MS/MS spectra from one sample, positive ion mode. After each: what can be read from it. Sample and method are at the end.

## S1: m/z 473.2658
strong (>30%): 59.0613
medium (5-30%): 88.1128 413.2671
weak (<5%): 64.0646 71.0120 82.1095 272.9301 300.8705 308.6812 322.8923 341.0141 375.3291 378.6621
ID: Small ions: 88.1128 C5H14N+, 59.0613 C2H7N2+. Candidate ion formulas, none certain: C26H37N2O6+ 0.24. Retention 11.8 min.

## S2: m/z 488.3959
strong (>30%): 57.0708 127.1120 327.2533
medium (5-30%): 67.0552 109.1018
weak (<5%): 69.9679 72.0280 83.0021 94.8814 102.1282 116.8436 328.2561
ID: Tentative composition C27H54NO6+. Retention 12.2 min.
Peak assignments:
- 57.0708 C4H9+
- 67.0552 C5H7+
- 109.1018 C8H13+
- 127.1120 C8H15O+

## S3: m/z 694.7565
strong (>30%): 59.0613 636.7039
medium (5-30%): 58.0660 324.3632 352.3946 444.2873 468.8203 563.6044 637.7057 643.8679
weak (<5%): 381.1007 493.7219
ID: Small ions: 59.0613 C2H7N2+, 58.0660 C3H8N+. Retention 12.3 min.

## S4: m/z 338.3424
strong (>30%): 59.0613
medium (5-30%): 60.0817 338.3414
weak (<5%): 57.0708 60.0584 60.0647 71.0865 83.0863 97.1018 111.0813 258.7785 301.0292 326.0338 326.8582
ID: Small ions: 60.0817 C3H10N+, 59.0613 C2H7N2+. Retention 12.4 min.

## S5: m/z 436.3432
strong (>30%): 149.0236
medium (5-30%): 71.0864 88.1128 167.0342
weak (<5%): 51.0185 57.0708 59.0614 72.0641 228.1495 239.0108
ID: C26H46NO4+; most likely C26H42O4 as [M+NH4]+. No structure assigned. Class: Benzene and substituted derivatives. Retention 12.7 min.
Ranked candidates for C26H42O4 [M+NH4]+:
- Dinonyl phthalate, CCCCCCCCCOC(=O)c1ccccc1C(=O)OCCCCCCCCC: 0.11
- Octyl decyl phthalate, CCCCCCCCCCOC(=O)c1ccccc1C(=O)OCCCCCCCC: 0.05
- 1-O-heptyl 2-O-undecyl benzene-1,2-dicarboxylate, CCCCCCCCCCCOC(=O)c1ccccc1C(=O)OCCCCCCC: 0.04
- bis(2-ethylheptyl) benzene-1,2-dicarboxylate, CCCCCC(CC)COC(=O)c1ccccc1C(=O)OCC(CC)CCCCC: 0.03
- something else: 0.77
Peak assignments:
- 57.0708 C4H9+
- 71.0864 C5H11+
- 149.0236 C8H5O3+
- 167.0342 C8H7O4+

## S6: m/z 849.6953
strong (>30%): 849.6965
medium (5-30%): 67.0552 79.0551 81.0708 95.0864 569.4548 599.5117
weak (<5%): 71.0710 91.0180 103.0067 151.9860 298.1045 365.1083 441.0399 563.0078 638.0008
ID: Tentative composition C53H94NaO6+. Retention 12.7 min.
Peak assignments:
- 67.0552 C5H7+
- 79.0551 C6H7+
- 81.0708 C6H9+
- 95.0864 C7H11+
- 849.6965 precursor

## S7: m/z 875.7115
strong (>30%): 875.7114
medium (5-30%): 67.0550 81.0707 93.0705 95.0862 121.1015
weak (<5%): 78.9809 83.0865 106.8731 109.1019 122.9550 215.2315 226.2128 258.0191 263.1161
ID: Tentative composition C55H96NaO6+. Retention 12.7 min.
Peak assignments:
- 67.0550 C5H7+
- 81.0707 C6H9+
- 83.0865 C6H11+
- 93.0705 C7H9+
- 95.0862 C7H11+
- 109.1019 C8H13+
- 121.1015 C9H13+
- 875.7114 precursor

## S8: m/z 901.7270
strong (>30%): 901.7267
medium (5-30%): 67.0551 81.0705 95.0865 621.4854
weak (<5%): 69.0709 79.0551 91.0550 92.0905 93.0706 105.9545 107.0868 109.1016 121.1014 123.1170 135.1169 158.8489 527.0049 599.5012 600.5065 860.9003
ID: Tentative composition C57H98NaO6+. Retention 12.7 min.
Peak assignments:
- 67.0551 C5H7+
- 69.0709 C5H9+
- 79.0551 C6H7+
- 81.0705 C6H9+
- 91.0550 C7H7+
- 93.0706 C7H9+
- 95.0865 C7H11+
- 107.0868 C8H11+
- 109.1016 C8H13+
- 121.1014 C9H13+
- 123.1170 C9H15+
- 135.1169 C10H15+
- 901.7267 precursor

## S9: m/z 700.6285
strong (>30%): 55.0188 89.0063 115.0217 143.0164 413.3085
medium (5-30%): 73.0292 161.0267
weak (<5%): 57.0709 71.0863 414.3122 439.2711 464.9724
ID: Tentative composition C42H86NO4S+. Retention 12.8 min.
Ranked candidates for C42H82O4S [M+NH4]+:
- CC(C)CCCCCCCCCCCCCCCOC(=O)CCSCCC(=O)OCCCCCCCCCCCCCCCC(C)C: 0.20
- octadecyl 3-(3-octadecoxy-3-oxopropyl)sulfanylpropanoate, CCCCCCCCCCCCCCCCCCOC(=O)CCSCCC(=O)OCCCCCCCCCCCCCCCCCC: 0.11
- CCCCCCCCC(CCCCCCCC)COC(=O)CCSCCC(=O)OCC(CCCCCCCC)CCCCCCCC: 0.07
- something else: 0.62
Peak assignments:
- 55.0188 C3H3O+
- 71.0863 C5H11+
- 73.0292 C3H5O2+
- 89.0063 C3H5OS+
- 115.0217 C5H7OS+
- 143.0164 C6H7O2S+

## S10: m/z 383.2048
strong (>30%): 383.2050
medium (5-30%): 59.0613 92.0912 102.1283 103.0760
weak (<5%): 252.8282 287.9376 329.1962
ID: Composition C18H32NaO7+; not identified further. This ion alone may not settle the call. Retention 12.9 min.

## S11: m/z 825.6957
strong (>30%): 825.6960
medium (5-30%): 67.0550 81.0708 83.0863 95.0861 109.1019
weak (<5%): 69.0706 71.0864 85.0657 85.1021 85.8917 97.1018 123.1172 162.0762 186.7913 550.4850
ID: Tentative composition C51H94NaO6+. Retention 12.9 min.
Peak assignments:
- 67.0550 C5H7+
- 69.0706 C5H9+
- 71.0864 C5H11+
- 81.0708 C6H9+
- 83.0863 C6H11+
- 85.0657 C5H9O+
- 85.1021 C6H13+
- 95.0861 C7H11+
- 97.1018 C7H13+
- 109.1019 C8H13+
- 123.1172 C9H15+
- 825.6960 precursor

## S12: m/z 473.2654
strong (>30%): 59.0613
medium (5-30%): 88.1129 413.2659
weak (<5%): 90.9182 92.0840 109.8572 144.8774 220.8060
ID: Small ions: 88.1129 C5H14N+, 59.0613 C2H7N2+. Candidate ion formulas, none certain: C26H37N2O6+ 0.47. Retention 13.1 min.

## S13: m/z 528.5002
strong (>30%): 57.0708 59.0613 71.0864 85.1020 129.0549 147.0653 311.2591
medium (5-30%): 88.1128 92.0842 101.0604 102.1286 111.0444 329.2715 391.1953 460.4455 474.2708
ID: C32H66NO4+; most likely C32H62O4 as [M+NH4]+. No structure assigned. Class: Fatty Acyls. Retention 13.1 min.
Ranked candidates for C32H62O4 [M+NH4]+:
- bis(11-methyldodecyl) hexanedioate, CC(C)CCCCCCCCCCOC(=O)CCCCC(=O)OCCCCCCCCCCC(C)C: 0.16
- ditridecyl hexanedioate, CCCCCCCCCCCCCOC(=O)CCCCC(=O)OCCCCCCCCCCCCC: 0.12
- something else: 0.72
Peak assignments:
- 57.0708 C4H9+
- 71.0864 C5H11+
- 85.1020 C6H13+
- 101.0604 C5H9O2+
- 111.0444 C6H7O2+
- 129.0549 C6H9O3+
- 147.0653 C6H11O4+
- 329.2715 C19H37O4+

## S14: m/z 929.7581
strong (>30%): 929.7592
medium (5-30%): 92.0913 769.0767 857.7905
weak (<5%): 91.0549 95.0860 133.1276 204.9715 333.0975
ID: Tentative composition C59H102NaO6+. A better scan would help confirm this. Retention 13.1 min.

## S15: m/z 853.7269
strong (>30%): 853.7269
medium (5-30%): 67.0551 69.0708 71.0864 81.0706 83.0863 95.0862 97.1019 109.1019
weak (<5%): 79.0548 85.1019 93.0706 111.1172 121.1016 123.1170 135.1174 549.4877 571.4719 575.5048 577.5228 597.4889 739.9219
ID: C53H98NaO6+; most likely C53H98O6 as [M+Na]+. No structure assigned. Class: Glycerolipids. Retention 13.2 min.
Peak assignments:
- 67.0551 C5H7+
- 69.0708 C5H9+
- 71.0864 C5H11+
- 79.0548 C6H7+
- 81.0706 C6H9+
- 83.0863 C6H11+
- 85.1019 C6H13+
- 93.0706 C7H9+
- 95.0862 C7H11+
- 97.1019 C7H13+
- 109.1019 C8H13+
- 111.1172 C8H15+
- 121.1016 C9H13+
- 123.1170 C9H15+
- 135.1174 C10H15+
- 549.4877 C33H66NaO4+
- 571.4719 C35H64NaO4+
- 577.5228 C37H69O4+
- 597.4889 C37H66NaO4+
- 853.7269 precursor

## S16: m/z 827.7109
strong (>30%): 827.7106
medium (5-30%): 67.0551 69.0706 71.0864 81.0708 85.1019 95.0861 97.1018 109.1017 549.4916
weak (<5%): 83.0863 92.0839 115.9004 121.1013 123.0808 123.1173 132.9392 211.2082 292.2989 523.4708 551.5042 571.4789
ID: C51H96NaO6+; most likely C51H96O6 as [M+Na]+. No structure assigned. Class: Glycerolipids. Retention 13.2 min.
Peak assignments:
- 67.0551 C5H7+
- 69.0706 C5H9+
- 71.0864 C5H11+
- 81.0708 C6H9+
- 83.0863 C6H11+
- 85.1019 C6H13+
- 95.0861 C7H11+
- 97.1018 C7H13+
- 109.1017 C8H13+
- 121.1013 C9H13+
- 123.0808 C8H11O+
- 123.1173 C9H15+
- 523.4708 C31H64NaO4+
- 549.4916 C35H65O4+
- 551.5042 C33H68NaO4+
- 827.7106 precursor

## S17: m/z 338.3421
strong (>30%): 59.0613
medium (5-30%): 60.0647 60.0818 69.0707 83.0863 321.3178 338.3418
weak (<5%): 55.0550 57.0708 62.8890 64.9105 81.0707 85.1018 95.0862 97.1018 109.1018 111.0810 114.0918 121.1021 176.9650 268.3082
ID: Tentative composition C22H44NO+. This spectrum alone may not be enough to confirm it. Much of the strong signal is not assigned to this ion. Retention 13.3 min.

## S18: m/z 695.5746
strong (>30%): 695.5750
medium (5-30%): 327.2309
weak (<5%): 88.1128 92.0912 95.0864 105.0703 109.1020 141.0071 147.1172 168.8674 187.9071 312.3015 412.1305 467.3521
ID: Tentatively the lipid CE 20:4 (C47H76O2, [M+Na]+). A better scan would help confirm this. Retention 13.3 min.
Peak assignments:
- 95.0864 C7H11+
- 105.0703 C8H9+
- 109.1020 C8H13+
- 147.1172 C11H15+
- 327.2309 C20H32NaO2+
- 695.5750 precursor

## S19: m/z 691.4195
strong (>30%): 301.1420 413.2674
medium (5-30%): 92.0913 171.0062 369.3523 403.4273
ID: Tentative composition C40H60NaO8+. Retention 13.3 min.
Peak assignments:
- 301.1420 C16H22NaO4+
- 413.2674 C24H38NaO4+

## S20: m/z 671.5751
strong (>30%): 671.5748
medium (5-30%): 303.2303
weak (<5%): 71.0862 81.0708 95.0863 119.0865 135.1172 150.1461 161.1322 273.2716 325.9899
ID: Probably CE 18:2, C45H76O2, as [M+Na]+. A better scan would help confirm this. Retention 13.4 min.
Peak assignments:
- 71.0862 C5H11+
- 81.0708 C6H9+
- 95.0863 C7H11+
- 119.0865 C9H11+
- 135.1172 C10H15+
- 303.2303 C18H32NaO2+
- 671.5748 precursor

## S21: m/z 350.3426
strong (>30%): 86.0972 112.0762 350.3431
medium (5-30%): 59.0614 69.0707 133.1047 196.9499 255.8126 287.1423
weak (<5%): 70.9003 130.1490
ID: C23H44NO+; most likely C23H43NO as [M+H]+. No structure assigned. Class: Piperidines. Retention 13.4 min.
Peak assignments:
- 69.0707 C5H9+
- 86.0972 C5H12N+
- 112.0762 C6H10NO+
- 350.3431 precursor

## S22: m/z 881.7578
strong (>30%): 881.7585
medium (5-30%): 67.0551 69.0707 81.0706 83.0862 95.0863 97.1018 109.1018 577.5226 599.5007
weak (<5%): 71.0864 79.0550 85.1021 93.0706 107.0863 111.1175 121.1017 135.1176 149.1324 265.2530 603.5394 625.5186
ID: C55H102NaO6+; most likely C55H102O6 as [M+Na]+. No structure assigned. Class: Glycerolipids. Retention 13.4 min.
Peak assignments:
- 67.0551 C5H7+
- 69.0707 C5H9+
- 71.0864 C5H11+
- 79.0550 C6H7+
- 81.0706 C6H9+
- 83.0862 C6H11+
- 85.1021 C6H13+
- 93.0706 C7H9+
- 95.0863 C7H11+
- 97.1018 C7H13+
- 107.0863 C8H11+
- 109.1018 C8H13+
- 111.1175 C8H15+
- 121.1017 C9H13+
- 135.1176 C10H15+
- 149.1324 C11H17+
- 577.5226 C37H69O4+
- 603.5394 C39H71O4+
- 625.5186 C39H70NaO4+
- 881.7585 precursor

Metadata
Organism or sample type: Homo sapiens
Extract: chloroform/methanol (2:1)
Method: positive mode (ESI+)
Material: plasma
Title: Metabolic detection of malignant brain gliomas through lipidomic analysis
